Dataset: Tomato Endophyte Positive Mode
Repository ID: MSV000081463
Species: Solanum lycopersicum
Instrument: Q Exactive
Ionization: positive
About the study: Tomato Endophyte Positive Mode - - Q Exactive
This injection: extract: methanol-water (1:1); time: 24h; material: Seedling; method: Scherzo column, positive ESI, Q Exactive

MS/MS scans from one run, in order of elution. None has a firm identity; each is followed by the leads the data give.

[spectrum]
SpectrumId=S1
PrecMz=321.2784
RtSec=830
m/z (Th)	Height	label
79.054	41.5	C6H7+
81.070	60.9	C6H9+
91.054	27.4	C7H7+
93.070	51.0	C7H9+
95.049	40.8	C6H7O+
95.086	62.8	C7H11+
97.065	17.0	C6H9O+
99.080	14.8	C6H11O+
105.070	29.4	C8H9+
107.049	14.6	C7H7O+
107.086	38.8	C8H11+
109.101	29.1	C8H13+
119.086	30.1	C9H11+
121.101	44.3	C9H13+
131.086	23.9	C10H11+
133.101	29.8	C10H13+
135.080	23.6	C9H11O+
137.096	17.6	C9H13O+
139.112	28.2	C9H15O+
145.101	17.0	C11H13+
147.117	15.5	C11H15+
149.096	23.7	C10H13O+
151.112	83.2	C10H15O+
159.117	20.9	C12H15+
177.128	22.0	C12H17O+
231.159	17.7
257.190	18.3
275.200	100.0
Annotation: Likely formula C21H36O2 ([M+H]+, ion C21H37O2+). Confidence 0.84.

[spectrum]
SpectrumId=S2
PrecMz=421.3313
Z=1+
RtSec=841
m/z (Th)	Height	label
79.054	3.9
81.070	9.5	C6H9+
85.065	4.2	C5H9O+
93.070	8.5	C7H9+
95.086	9.4	C7H11+
97.065	4.8	C6H9O+
105.070	3.8
107.085	10.2	C8H11+
109.065	9.4	C7H9O+
109.101	6.3	C8H13+
115.112	7.3	C7H15O+
119.086	5.5	C9H11+
121.101	5.8	C9H13+
123.080	8.1	C8H11O+
133.101	4.5	C10H13+
135.080	30.8	C9H11O+
135.117	4.6	C10H15+
145.101	3.9
147.117	5.6	C11H15+
149.096	4.2	C10H13O+
151.075	3.8
165.127	4.1	C11H17O+
177.127	19.8	C12H17O+
179.107	4.1	C11H15O2+
179.143	5.9	C12H19O+
191.143	5.2	C13H19O+
329.247	6.2
375.290	100.0	C24H39O3+
Annotation: Ion formula probably C26H45O4+. This ion alone may not settle the call. Confidence 0.55.

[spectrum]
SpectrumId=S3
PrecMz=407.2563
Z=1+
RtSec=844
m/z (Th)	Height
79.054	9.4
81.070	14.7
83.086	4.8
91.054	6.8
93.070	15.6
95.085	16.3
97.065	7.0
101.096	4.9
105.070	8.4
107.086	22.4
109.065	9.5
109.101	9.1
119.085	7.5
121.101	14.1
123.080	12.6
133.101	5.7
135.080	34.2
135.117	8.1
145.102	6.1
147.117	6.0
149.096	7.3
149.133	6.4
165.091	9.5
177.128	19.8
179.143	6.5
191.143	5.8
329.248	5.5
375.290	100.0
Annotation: By mass alone: 149.133 C11H17+, 149.096 C10H13O+, 147.117 C11H15+, 145.102 C11H13+, 135.117 C10H15+, 135.080 C9H11O+, 133.101 C10H13+, 123.080 C8H11O+, 121.101 C9H13+, 119.085 C9H11+, 109.101 C8H13+, 109.065 C7H9O+, 107.086 C8H11+, 105.070 C8H9+, 97.065 C6H9O+, 95.085 C7H11+, 93.070 C7H9+, 91.054 C7H7+, 81.070 C6H9+, 79.054 C6H7+.

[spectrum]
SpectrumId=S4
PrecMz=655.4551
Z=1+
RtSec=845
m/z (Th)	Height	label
79.054	1.0	C6H7+
81.070	1.1	C6H9+
93.070	0.7	C7H9+
95.085	1.3	C7H11+
107.086	1.1	C8H11+
109.101	1.3	C8H13+
119.085	0.7	C9H11+
121.101	0.8	C9H13+
123.042	0.7	C5H8NaO2+
133.101	0.7	C10H13+
135.080	0.8	C9H11O+
223.131	0.7	C11H20NaO3+
315.193	15.5	C18H28NaO3+
317.208	9.9	C18H30NaO3+
335.220	1.1	C18H32NaO4+
343.225	1.1
351.215	3.4
361.235	7.8	C20H34NaO4+
363.251	11.0	C20H36NaO4+
379.246	14.7	C20H36NaO5+
447.349	0.5
655.455	100.0	precursor
Annotation: Ion formula probably C38H64NaO7+. Confidence 0.66.

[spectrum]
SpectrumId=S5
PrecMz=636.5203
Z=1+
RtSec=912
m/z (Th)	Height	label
79.054	36.4	C6H7+
81.070	34.2	C6H9+
91.054	27.4	C7H7+
93.070	31.1	C7H9+
95.086	37.0	C7H11+
97.065	31.5	C6H9O+
97.101	47.4	C7H13+
105.070	45.1	C8H9+
107.086	100.0	C8H11+
109.101	29.6	C8H13+
117.070	10.4	C9H9+
119.086	30.9	C9H11+
121.101	11.9	C9H13+
125.096	49.3	C8H13O+
131.086	10.8	C10H11+
133.101	37.6	C10H13+
135.117	11.1	C10H15+
145.102	32.6	C11H13+
147.117	21.7	C11H15+
149.096	20.1	C10H13O+
159.117	20.7	C12H15+
173.119	13.8
217.144	37.4	C11H21O4+
239.180	17.7	C18H23+
275.200	82.6	C18H27O2+
303.231	25.8	C20H31O2+
321.242	11.2	C20H33O3+
447.347	18.9	C28H47O4+
Annotation: Ion formula probably C38H70NO6+.

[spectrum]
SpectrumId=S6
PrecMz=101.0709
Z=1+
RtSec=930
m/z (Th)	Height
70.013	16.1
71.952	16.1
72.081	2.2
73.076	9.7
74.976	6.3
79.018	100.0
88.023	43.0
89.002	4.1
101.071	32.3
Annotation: Ion formula probably C4H9N2O+. The call may need more than this one scan. Much of the strong signal is not assigned to this ion.
